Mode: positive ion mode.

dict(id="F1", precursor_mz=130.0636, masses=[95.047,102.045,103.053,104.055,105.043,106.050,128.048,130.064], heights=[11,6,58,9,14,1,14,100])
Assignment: Mass differences fit HCN to 103.053. Ion formula probably C9H8N+. This spectrum alone may not be enough to confirm it. (p = 0.67). Eluted at 226 s.

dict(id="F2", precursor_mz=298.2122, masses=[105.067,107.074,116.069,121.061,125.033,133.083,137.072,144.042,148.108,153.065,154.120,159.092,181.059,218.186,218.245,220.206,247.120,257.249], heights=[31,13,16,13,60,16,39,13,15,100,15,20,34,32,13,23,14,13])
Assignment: Mass differences fit HPO3 to 218.245. Fragments with one fitting formula: 116.069 C5H10NO2+. Formula: undetermined. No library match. Eluted at 384 s.

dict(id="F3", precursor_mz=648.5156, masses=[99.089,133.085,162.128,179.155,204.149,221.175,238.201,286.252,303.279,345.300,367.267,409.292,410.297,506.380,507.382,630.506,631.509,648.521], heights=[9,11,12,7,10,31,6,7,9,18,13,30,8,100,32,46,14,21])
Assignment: Mass differences fit H2O to 630.506. Ion formula probably C39H70NO6+. (p = 0.51). Eluted at 462 s.

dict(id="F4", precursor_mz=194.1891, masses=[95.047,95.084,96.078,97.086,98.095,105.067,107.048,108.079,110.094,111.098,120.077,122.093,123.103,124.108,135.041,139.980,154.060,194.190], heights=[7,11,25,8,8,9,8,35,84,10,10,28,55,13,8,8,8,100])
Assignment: Fragments with one fitting formula: 98.095 C6H12N+. Candidate ion formulas, none certain: C13H24N+ (score 0.49, explains 45%). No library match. Eluted at 378 s.

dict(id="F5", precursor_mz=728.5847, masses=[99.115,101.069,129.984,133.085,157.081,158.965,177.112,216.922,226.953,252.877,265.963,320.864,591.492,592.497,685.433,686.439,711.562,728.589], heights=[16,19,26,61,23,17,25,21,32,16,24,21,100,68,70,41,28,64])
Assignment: Ion formula probably C38H82NO11+. A better scan would help confirm this. Eluted at 880 s.

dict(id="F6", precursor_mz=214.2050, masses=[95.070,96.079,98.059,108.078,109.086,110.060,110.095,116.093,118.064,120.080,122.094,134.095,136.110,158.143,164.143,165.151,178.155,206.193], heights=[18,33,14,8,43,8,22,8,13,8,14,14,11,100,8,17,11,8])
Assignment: Mass differences fit C4H8 to 158.143. Formula: undetermined. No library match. Eluted at 479 s.

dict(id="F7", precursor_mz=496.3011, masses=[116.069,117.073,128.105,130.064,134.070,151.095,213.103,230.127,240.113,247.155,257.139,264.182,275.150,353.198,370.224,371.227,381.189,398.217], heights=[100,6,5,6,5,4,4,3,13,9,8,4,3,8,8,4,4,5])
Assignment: Fragments with one fitting formula: 116.069 C5H10NO2+. Candidate ion formulas, none certain: C23H47NO8P+ (score 0.35, explains 92%). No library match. Eluted at 431 s.

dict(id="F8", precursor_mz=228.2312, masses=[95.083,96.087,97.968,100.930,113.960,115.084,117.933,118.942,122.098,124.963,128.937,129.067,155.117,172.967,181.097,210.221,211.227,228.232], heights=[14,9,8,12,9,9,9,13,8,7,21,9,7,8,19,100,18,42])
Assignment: Mass differences fit H2O to 210.221. Ion formula probably C14H30NO+. (p = 0.75). Eluted at 408 s.

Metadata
Organism: Xenorhabdus
Mass spectrometer: impact
Preparation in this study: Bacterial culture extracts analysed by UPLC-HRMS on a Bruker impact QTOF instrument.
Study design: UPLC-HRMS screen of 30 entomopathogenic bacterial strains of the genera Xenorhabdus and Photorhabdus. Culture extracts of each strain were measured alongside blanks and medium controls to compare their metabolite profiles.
Data set: Xenorhabdus Photorhabdus GoetheUni
Keywords: Xenorhabdus, Photorhabus
